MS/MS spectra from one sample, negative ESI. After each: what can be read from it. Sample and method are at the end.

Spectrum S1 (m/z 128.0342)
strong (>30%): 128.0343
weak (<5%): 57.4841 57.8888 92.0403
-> Tentative composition C5H6NO3-. A better scan would help confirm this. Observed at 102 s. Collision energy 30.

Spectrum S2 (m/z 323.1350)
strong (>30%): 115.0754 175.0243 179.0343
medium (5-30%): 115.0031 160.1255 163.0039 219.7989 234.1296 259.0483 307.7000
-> Tentative composition C13H23O9-. Confidence 0.58. Observed at 107 s. Collision energy 30.
Assigned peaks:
  115.0031 = C4H3O4-
  115.0754 = C6H11O2-
  175.0243 = C6H7O6-

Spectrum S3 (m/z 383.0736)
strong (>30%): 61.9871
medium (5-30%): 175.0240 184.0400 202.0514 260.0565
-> Candidate ion formulas, none certain: C15H15N2O10- (91% of fragment height). If C15H15N2O10-: assigned ions: 260.0565 C13H10NO5-, 184.0400 C11H6NO2-, 175.0240 C6H7O6-. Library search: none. Observed at 104 s. Collision energy 30.

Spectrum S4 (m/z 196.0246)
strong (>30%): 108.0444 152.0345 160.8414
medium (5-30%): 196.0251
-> C8H6NO5-; most likely C8H7NO5 as [M-H]-. No structure assigned. The spectrum may be mixed. Observed at 104 s. Collision energy 30.

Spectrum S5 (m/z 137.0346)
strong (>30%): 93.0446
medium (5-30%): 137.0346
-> C6H5N2O2-; most likely C6H6N2O2 as [M-H]-. No structure assigned. Confidence 0.78. Observed at 103 s. Collision energy 30.
Structure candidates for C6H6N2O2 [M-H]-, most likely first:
  2-aminonicotinic acid, Nc1ncccc1C(=O)O: 31%
  6-aminonicotinic acid, Nc1ccc(C(=O)O)cn1: 5%
  4-aminonicotinic acid, Nc1ccncc1C(=O)O: 4%
  not listed: 60%
Assigned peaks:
  93.0446 = C5H5N2- (loss of CO2)
  137.0346 = C6H5N2O2- (precursor)

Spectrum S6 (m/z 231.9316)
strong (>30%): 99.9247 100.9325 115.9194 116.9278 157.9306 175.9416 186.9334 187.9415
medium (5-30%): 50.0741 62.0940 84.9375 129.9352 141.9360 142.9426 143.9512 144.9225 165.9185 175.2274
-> Likely inorganic or metal-containing ion. Confidence 0.80. Observed at 110 s. Collision energy 30.

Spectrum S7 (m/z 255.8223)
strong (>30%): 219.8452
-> Likely inorganic or metal-containing ion. A better scan would help confirm this. Confidence 0.78. Observed at 109 s. Collision energy 30.

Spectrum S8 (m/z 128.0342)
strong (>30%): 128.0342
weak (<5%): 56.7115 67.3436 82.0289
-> Tentative composition C5H6NO3-. A better scan would help confirm this. Observed at 106 s. Collision energy 30.

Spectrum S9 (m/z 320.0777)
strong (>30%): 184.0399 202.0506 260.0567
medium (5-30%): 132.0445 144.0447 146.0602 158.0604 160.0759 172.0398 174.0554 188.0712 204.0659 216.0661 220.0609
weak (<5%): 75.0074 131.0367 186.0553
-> Tentative composition C15H14NO7-. Confidence 0.75. Observed at 106 s. Collision energy 30.
Assigned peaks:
  75.0074 = C2H3O3-
  132.0445 = C8H6NO-
  144.0447 = C9H6NO-
  146.0602 = C9H8NO-
  158.0604 = C10H8NO-
  160.0759 = C10H10NO-
  172.0398 = C10H6NO2-
  174.0554 = C10H8NO2-
  184.0399 = C11H6NO2-
  186.0553 = C11H8NO2-
  188.0712 = C11H10NO2-
  202.0506 = C11H8NO3-
  204.0659 = C11H10NO3-
  216.0661 = C12H10NO3-
  220.0609 = C11H10NO4-
  260.0567 = C13H10NO5- (loss of C2H4O2)

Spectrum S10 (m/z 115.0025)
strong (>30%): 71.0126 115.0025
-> [M-H]- of C4H4O4; best candidate, uncertain: Fumaric acid, O=C(O)C=CC(=O)O. A better scan would help confirm this. Confidence 0.62. Observed at 109 s. Collision energy 30.
Structure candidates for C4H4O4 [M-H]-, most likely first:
  Fumaric acid, O=C(O)C=CC(=O)O: 62%
  not listed: 38%
Assigned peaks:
  71.0126 = C3H3O2- (loss of CO2)
  115.0025 = C4H3O4- (precursor)

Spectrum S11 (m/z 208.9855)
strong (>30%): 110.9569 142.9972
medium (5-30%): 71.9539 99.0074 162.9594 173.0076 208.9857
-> Tentatively Dehydroascorbic acid, O=C1OC(C(O)CO)C(=O)C1=O or a related isomer (C6H6O6, [M+Cl]-). Confidence 0.52. Observed at 110 s. Collision energy 30.
Structure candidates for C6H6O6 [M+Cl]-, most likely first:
  Dehydroascorbic acid, O=C1OC(C(O)CO)C(=O)C1=O: 37%
  not listed: 63%
Assigned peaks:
  99.0074 = C4H3O3-
  142.9972 = C5H3O5- (loss of CH3ClO)
  173.0076 = C6H5O6- (loss of HCl)
  208.9857 = C6H6ClO6- (precursor)

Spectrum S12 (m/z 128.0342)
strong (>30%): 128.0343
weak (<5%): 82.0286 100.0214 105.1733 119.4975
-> Ion formula C5H6NO3-; adduct and structure open. A better scan would help confirm this. Observed at 109 s. Collision energy 30.

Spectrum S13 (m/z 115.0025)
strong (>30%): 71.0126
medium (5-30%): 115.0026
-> [M-H]- of C4H4O4; best candidate, uncertain: Fumaric acid, O=C(O)C=CC(=O)O. A better scan would help confirm this. Confidence 0.62. Observed at 102 s. Collision energy 30.
Structure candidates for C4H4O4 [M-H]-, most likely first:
  Fumaric acid, O=C(O)C=CC(=O)O: 62%
  not listed: 38%
Assigned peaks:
  71.0126 = C3H3O2- (loss of CO2)
  115.0026 = C4H3O4- (precursor)

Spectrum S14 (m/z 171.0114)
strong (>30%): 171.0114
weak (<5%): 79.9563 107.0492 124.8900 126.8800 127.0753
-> [M-H]- of C7H8O3S; best candidate, uncertain: p-Toluenesulfonic acid, Cc1ccc(S(=O)(=O)O)cc1. Observed at 104 s. Collision energy 30.

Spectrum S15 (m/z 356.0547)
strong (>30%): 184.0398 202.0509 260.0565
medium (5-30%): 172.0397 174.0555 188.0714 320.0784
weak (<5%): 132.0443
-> Tentative composition C15H15ClNO7-. This ion alone may not settle the call. Confidence 0.73. Observed at 105 s. Collision energy 30.
Assigned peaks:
  132.0443 = C8H6NO-
  172.0397 = C10H6NO2-
  174.0555 = C10H8NO2-
  184.0398 = C11H6NO2-
  188.0714 = C11H10NO2-
  202.0509 = C11H8NO3-
  260.0565 = C13H10NO5- (loss of C2H5ClO2)

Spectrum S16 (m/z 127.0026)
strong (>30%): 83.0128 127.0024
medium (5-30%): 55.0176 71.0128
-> C5H3O4-; most likely C5H4O4 as [M-H]-. No structure assigned. Confidence 0.85. Observed at 110 s. Collision energy 30.
Structure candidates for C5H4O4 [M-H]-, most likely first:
  3-formyl-4-oxobut-2-enoic acid, O=CC(C=O)=CC(=O)O: 5%
  2-oxo-3H-furan-3-carboxylic acid, O=C(O)C1C=COC1=O: 4%
  3,4-dihydroxy-5-methylidenefuran-2-one, C=C1OC(=O)C(O)=C1O: 4%
  5-oxo-2H-furan-3-carboxylic acid, O=C1C=C(C(=O)O)CO1: 3%
  not listed: 84%
Assigned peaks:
  55.0176 = C3H3O- (loss of C2O3)
  71.0128 = C3H3O2- (loss of C2O2)
  83.0128 = C4H3O2- (loss of CO2)
  127.0024 = C5H3O4- (precursor)

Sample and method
Source: Arabidopsis thaliana
MS platform: Thermo Q Exactive HF hybrid Orbitrap
Material: plant tissue
Method: HILIC amide, negative mode
Dataset: Arabidopsis Nit1 knockout metabolomics
